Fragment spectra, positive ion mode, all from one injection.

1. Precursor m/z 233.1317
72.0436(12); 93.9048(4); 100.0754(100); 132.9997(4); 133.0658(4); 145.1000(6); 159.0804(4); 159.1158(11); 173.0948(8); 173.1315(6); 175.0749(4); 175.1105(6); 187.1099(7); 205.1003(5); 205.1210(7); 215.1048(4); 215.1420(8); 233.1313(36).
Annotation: Fragments with one fitting formula: 100.0754 C5H10NO+, 72.0436 C3H6NO+. RT = 665 s

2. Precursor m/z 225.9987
179.9931(100) C8H6NS2+ (CH2O2 lost); 198.0037(7) C8H8NOS2+ (CO lost); 207.9879(84) C9H6NOS2+ (H2O lost); 225.9985(30) C9H8NO2S2+ (precursor).
Annotation: [M+H]+ of C9H7NO2S2, probably 2-(1,3-benzothiazol-2-ylsulfanyl)acetic acid, O=C(O)CSc1nc2ccccc2s1. RT = 641 s.
Ranked candidates for C9H7NO2S2 [M+H]+: 2-(1,3-benzothiazol-2-ylsulfanyl)acetic acid, O=C(O)CSc1nc2ccccc2s1 (0.79); other (0.21)

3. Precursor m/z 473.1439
133.0281(4); 149.0231(100) C8H5O3+; 175.0387(14) C10H7O3+; 177.0538(2); 193.0492(68) C10H9O4+; 219.0646(4) C12H11O4+; 237.0758(2); 263.0913(5) C14H15O5+; 341.0650(71) C18H13O7+; 343.0798(4); 359.0756(51) C18H15O8+; 385.0912(98) C20H17O8+ (C4H8O2 lost); 429.1171(47) C22H21O9+ (C2H4O lost); 473.1432(18) C24H25O10+ (precursor).
Annotation: [M+H]+ of C24H24O10; a weak lead is O=C1OCCOCCOC(=O)c2cccc(c2)C(=O)OCCOCCOC(=O)c2cccc1c2 or something close to it. Class: Carboxylic acids and derivatives. RT = 714 s.
Ranked candidates for C24H24O10 [M+H]+: O=C1OCCOCCOC(=O)c2ccc(cc2)C(=O)OCCOCCOC(=O)c2ccc1cc2 (0.30); O=C1OCCOCCOC(=O)c2cccc(c2)C(=O)OCCOCCOC(=O)c2cccc1c2 (0.10); O=C1OCCOCCOC(=O)c2ccccc2C(=O)OCCOCCOC(=O)c2ccccc21 (0.05); other (0.55)

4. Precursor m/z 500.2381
73.0277(6) C3H5O2+; 89.0589(3); 124.9517(2); 129.0656(17) C5H9N2O2+; 133.0842(3); 147.0799(3); 155.0798(5); 157.0843(5); 161.0950(3); 173.0918(100) C7H13N2O3+; 234.1121(32) C13H16NO3+; 482.2270(27) C26H32N3O6+ (H2O lost).
Annotation: Tentative composition C26H34N3O7+. RT = 675 s

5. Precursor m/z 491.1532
129.0520(5) C4H10NaO3+; 133.0279(2); 149.0231(100) C8H5O3+; 175.0387(4) C10H7O3+; 193.0493(100) C10H9O4+; 227.0523(36) C8H12NaO6+; 255.0861(5) C12H15O6+; 281.1016(73) C14H17O6+; 325.1253(8) C14H22NaO7+; 341.0651(37); 359.0756(15); 385.0914(42) C20H17O8+; 429.1172(29); 473.1431(9); 491.1512(10) C22H28NaO11+ (precursor).
Annotation: Tentative composition C22H28NaO11+. This ion alone may not settle the call. RT = 713 s

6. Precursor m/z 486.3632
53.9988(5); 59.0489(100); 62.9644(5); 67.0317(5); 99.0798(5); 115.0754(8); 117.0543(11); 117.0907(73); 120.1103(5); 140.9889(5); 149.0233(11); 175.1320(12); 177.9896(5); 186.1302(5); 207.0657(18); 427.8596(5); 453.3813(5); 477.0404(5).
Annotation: Fragments with one fitting formula: 117.0907 C6H13O2+, 117.0543 C5H9O3+, 115.0754 C6H11O2+, 99.0798 C6H11O+, 59.0489 C3H7O+. RT = 703 s

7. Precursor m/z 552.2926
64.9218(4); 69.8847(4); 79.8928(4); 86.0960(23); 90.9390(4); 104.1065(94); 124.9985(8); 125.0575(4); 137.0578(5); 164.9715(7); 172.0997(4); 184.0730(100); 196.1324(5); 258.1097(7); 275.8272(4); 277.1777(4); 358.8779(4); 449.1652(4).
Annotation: Fragments with one fitting formula: 104.1065 C5H14NO+, 86.0960 C5H12N+. Commonly read as 104.1065 (choline), though other structures fit. RT = 660 s

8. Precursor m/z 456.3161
59.0489(34) C3H7O+; 95.9154(6); 103.0742(17) C5H11O2+; 115.0643(5); 115.0740(5); 117.0901(7) C6H13O2+; 121.9291(5); 131.0702(100) C6H11O3+; 203.9141(6); 206.2241(5); 220.2543(6); 238.7950(5); 254.2332(6); 346.6576(7).
Annotation: Ion C21H46NO9+, likely [M+NH4]+ of C21H42O9; structure open. This scan alone may not settle the call. RT = 704 s.
Ranked candidates for C21H42O9 [M+NH4]+: CC(O)COC(C)COC(C)COC(C)COC(C)COC(C)COC(C)C(=O)O (in silico) (0.11); CC(O)COC(C)COC(C)COC(C)COC(C)COC(C)COCCC(=O)O (0.04); other (0.85)

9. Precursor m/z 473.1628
113.0591(2); 117.0538(5) C5H9O3+; 159.0649(48) C7H11O4+; 193.0484(2); 275.1105(4); 301.3768(2); 353.1203(81) C15H22NaO8+; 413.1411(100) C17H26NaO10+ (C2H4O2 lost); 473.1613(21) C19H30NaO12+ (precursor).
Annotation: [M+Na]+ of C19H30O12; a weak lead is CC(=O)OCC(COC(C)=O)OCC(COC(COC(C)=O)COC(C)=O)OC(C)=O or something close to it. RT = 706 s.
Ranked candidates for C19H30O12 [M+Na]+: CC(=O)OCC(COC(C)=O)OCC(COC(COC(C)=O)COC(C)=O)OC(C)=O (0.23); CC(=O)OCC(COCC(COC(C)=O)OC(COC(C)=O)COC(C)=O)OC(C)=O (0.12); CC(=O)OCC(COCC(COCC(COC(C)=O)OC(C)=O)OC(C)=O)OC(C)=O (in silico) (0.03); CC(=O)OCC(COCC(COC(C)=O)OC(C)=O)OCC(COC(C)=O)OC(C)=O (in silico) (0.03); other (0.59)

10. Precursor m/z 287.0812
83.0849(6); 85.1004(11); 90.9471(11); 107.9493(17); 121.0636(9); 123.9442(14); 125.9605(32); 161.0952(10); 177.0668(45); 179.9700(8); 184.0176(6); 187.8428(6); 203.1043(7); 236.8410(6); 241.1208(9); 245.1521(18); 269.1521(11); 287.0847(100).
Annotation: Fragments with one fitting formula: 161.0952 C11H13O+, 83.0849 C6H11+. RT = 645 s

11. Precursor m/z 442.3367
57.0332(7) C3H5O+; 59.0488(100) C3H7O+; 99.0801(4) C6H11O+; 101.0957(3); 115.0751(6) C6H11O2+; 117.0907(66) C6H13O2+; 175.1323(10) C9H19O3+; 233.1752(2).
Annotation: [M+NH4]+ of C21H44O8, probably PPG (7), CC(O)COC(C)COC(C)COC(C)COC(C)COC(C)COC(C)CO. Class: Organooxygen compounds. RT = 690 s.
Ranked candidates for C21H44O8 [M+NH4]+: PPG (7), CC(O)COC(C)COC(C)COC(C)COC(C)COC(C)COC(C)CO (0.86); CC(O)COCC(C)OCC(C)OCC(C)OCC(C)OCC(C)OCC(C)O (0.03); other (0.11)

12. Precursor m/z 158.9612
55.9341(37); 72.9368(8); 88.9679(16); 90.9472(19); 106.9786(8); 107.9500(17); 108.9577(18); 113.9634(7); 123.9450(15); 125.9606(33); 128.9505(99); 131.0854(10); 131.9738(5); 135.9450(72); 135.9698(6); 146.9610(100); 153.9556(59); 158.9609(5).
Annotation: Likely inorganic or metal-containing ion. RT = 678 s

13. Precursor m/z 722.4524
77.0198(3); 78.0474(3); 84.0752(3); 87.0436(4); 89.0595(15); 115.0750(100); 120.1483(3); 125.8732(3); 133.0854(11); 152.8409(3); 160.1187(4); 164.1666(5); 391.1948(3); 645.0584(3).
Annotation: Fragments with one fitting formula: 133.0854 C6H13O3+, 115.0750 C6H11O2+, 89.0595 C4H9O2+. Commonly read as 89.0595 (polyethylene glycol unit), though other structures fit. RT = 663 s

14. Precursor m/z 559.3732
499.3127(1); 523.3530(5) C32H47N2O4+ (2 H2O lost); 524.3556(2); 541.3626(59) C32H49N2O5+ (H2O lost); 542.3657(18); 559.3731(100) C32H51N2O6+ (precursor).
Annotation: Tentative composition C32H51N2O6+. RT = 673 s.
Ranked candidates for C32H50N2O6 [M+H]+: CC1CC(C)CC(C)C(O)C(C#N)=CC=CCC(C2CCCC2C(=O)N2CCOCC2)OC(=O)CC(O)C(C)C1 (0.12); CC1(C)CC(C(CC(=O)O)NC(=O)CON=C2C=C3CCC4C(CCC5(C)C4CCC5(C)O)C3(C)CC2)CCO1 (0.04); other (0.84)

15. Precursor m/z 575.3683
119.0062(5); 128.9084(4); 134.9790(4); 159.8991(4); 177.0902(4); 209.1332(4); 223.9715(4); 251.0207(4); 437.9909(4); 469.3033(7) C28H41N2O4+; 487.9315(4); 495.3596(4); 504.2190(4); 511.9872(4); 521.3352(5) C32H45N2O4+ (3 H2O lost); 539.3469(33) C32H47N2O5+ (2 H2O lost); 557.3577(100) C32H49N2O6+ (H2O lost); 575.3695(73) C32H51N2O7+ (precursor).
Annotation: Tentative composition C32H51N2O7+. RT = 704 s

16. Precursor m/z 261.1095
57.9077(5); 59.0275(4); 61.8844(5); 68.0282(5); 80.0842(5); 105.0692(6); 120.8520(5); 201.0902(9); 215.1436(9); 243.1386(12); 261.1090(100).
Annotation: Tentative composition C13H18NaO4+. This scan alone may not settle the call. RT = 685 s

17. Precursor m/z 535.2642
59.0491(8) C3H7O+; 69.0695(22) C5H9+; 75.0437(17) C3H7O2+; 81.0695(54) C6H9+; 85.0644(10) C5H9O+; 87.0802(9) C5H11O+; 93.0544(16) C3H9O3+; 99.0801(100) C6H11O+; 117.0908(46) C6H13O2+; 132.0442(95) C8H6NO+; 150.0549(38) C8H8NO2+; 157.1223(9) C9H17O2+; 175.1323(14) C9H19O3+; 193.1433(21) C9H21O4+; 225.1024(7) C14H13N2O+; 269.0923(8) C15H13N2O3+; 401.1696(16) C21H25N2O6+; 459.2106(9) C24H31N2O7+ (C3H8O2 lost).
Annotation: Ion C27H39N2O9+, likely [M+H]+ of C27H38N2O9; structure open. RT = 727 s

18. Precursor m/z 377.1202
53.9771(2); 141.1094(2); 208.2137(2); 243.1355(2) C14H20NaO2+; 279.1213(2) C15H19O5+ (C2H3NaO3 lost); 291.0454(4); 319.1151(12) C15H20NaO6+ (C2H2O2 lost); 322.9281(2); 339.1935(2); 341.1755(2); 377.1199(100) C17H22NaO8+ (precursor).
Annotation: Tentative composition C17H22NaO8+. This scan alone may not settle the call. RT = 668 s.
Ranked candidates for C17H22O8 [M+Na]+: Fusarenon X, CC(=O)OC1C(O)C2OC3C=C(C)C(=O)C(O)C3(CO)C1(C)C21CO1 (0.10); other (0.90)

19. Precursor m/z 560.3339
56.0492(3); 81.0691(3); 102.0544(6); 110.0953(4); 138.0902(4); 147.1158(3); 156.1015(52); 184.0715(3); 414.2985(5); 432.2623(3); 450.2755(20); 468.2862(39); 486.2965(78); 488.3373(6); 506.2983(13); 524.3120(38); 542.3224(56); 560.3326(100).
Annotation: Ranked ion formulas (unconfirmed): C33H47NNaO5+ (82% of fragment height). Mass differences fit H2O to 542.3224, 2 H2O to 524.3120. Fragments with one fitting formula: 156.1015 C8H14NO2+, 102.0544 C4H8NO2+. RT = 694 s

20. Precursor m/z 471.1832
59.0491(2); 117.0909(2); 127.0357(3); 195.0625(49) C8H12NaO4+; 213.0729(33) C8H14NaO5+; 281.0992(100) C12H18NaO6+; 299.1096(58) C12H20NaO7+; 367.1357(34) C16H24NaO8+; 385.1462(30) C16H26NaO9+ (C4H6O2 lost); 471.1819(22) C20H32NaO11+ (precursor).
Annotation: [M+Na]+ of C20H32O11, probably CC(O)CC(=O)OC(C)CC(=O)OC(C)CC(=O)OC(C)CC(=O)OC(C)CC(=O)O. Class: Carboxylic acids and derivatives. RT = 694 s.
Ranked candidates for C20H32O11 [M+Na]+: CC(O)CC(=O)OC(C)CC(=O)OC(C)CC(=O)OC(C)CC(=O)OC(C)CC(=O)O (0.78); other (0.22)

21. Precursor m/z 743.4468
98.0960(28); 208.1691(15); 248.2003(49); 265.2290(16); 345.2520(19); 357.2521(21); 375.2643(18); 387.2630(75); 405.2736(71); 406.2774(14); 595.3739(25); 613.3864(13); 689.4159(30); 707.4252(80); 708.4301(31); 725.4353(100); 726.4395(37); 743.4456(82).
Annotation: Ranked ion formulas (unconfirmed): C41H63N2O10+ (84% of fragment height). If right, neutral C41H62N2O10, [M+H]+. If C41H63N2O10+: fragment formulas: 725.4353 C41H61N2O9+, 707.4252 C41H59N2O8+, 689.4159 C41H57N2O7+, 613.3864 C40H53O5+, 595.3739 C35H51N2O6+, 405.2736 C23H37N2O4+, 387.2630 C23H35N2O3+, 375.2643 C22H35N2O3+, 357.2521 C22H33N2O2+, 345.2520 C21H33N2O2+, 248.2003 C16H26NO+, 208.1691 C13H22NO+, 98.0960 C6H12N+. Mass differences fit H2O to 725.4353, 2 H2O to 707.4252, 3 H2O to 689.4159. RT = 709 s

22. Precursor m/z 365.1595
69.0695(15) C5H9+; 87.0799(4); 88.0945(2); 193.0128(100) C9H5O5+; 211.0232(7) C9H7O6+; 243.0639(4); 279.0862(17) C14H15O6+ (C5H10O lost); 365.1573(7) C19H25O7+ (precursor).
Annotation: Tentative composition C19H25O7+. RT = 663 s

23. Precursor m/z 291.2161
57.0332(100) C3H5O+; 59.0489(43) C3H7O+; 59.9719(5); 75.0442(5) C3H7O2+; 81.0695(23) C6H9+; 93.0690(5) C7H9+; 97.0641(16) C6H9O+; 99.0801(26) C6H11O+; 115.0750(42) C6H11O2+; 116.8392(5); 117.0905(9) C6H13O2+; 117.9237(5); 138.9487(5); 145.1006(6) C11H13+; 157.1222(26) C9H17O2+; 163.1111(5); 166.1923(5); 273.1471(5).
Annotation: [M+H]+ of C15H30O5; a weak lead is C=CCOCC(C)OCC(C)OCC(C)OCC(C)O or something close to it. RT = 698 s.
Ranked candidates for C15H30O5 [M+H]+: C=CCOCC(C)OCC(C)OCC(C)OCC(C)O (0.40); 2-[2-[2-(2-prop-2-enoxypropoxy)propoxy]propoxy]propan-1-ol, C=CCOC(C)COC(C)COC(C)COC(C)CO (0.18); other (0.42)

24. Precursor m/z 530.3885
59.0489(100) C3H7O+; 77.9160(5); 89.0588(9) C4H9O2+; 115.0749(6) C6H11O2+; 117.0535(11) C5H9O3+; 117.0907(39) C6H13O2+; 175.1323(7) C9H19O3+; 463.5308(6); 519.9152(6); 527.7393(5).
Annotation: Ion C25H56NO10+, likely [M+NH4]+ of C25H52O10; structure open. RT = 718 s

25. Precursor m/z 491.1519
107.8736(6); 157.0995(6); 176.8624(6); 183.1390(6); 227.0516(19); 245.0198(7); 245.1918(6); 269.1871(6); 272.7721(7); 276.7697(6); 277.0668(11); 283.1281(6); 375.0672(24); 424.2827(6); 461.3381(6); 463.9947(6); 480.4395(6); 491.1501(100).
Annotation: Tentative composition C22H28NaO11+. RT = 683 s

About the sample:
Source given for the study: environmental samples
MS platform: Q Exactive
Preparation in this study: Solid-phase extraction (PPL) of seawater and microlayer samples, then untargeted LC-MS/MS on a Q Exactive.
Extract: solid-phase extraction (PPL)
Material: sea surface microlayer
Setting: seaspray mesocosm
Project: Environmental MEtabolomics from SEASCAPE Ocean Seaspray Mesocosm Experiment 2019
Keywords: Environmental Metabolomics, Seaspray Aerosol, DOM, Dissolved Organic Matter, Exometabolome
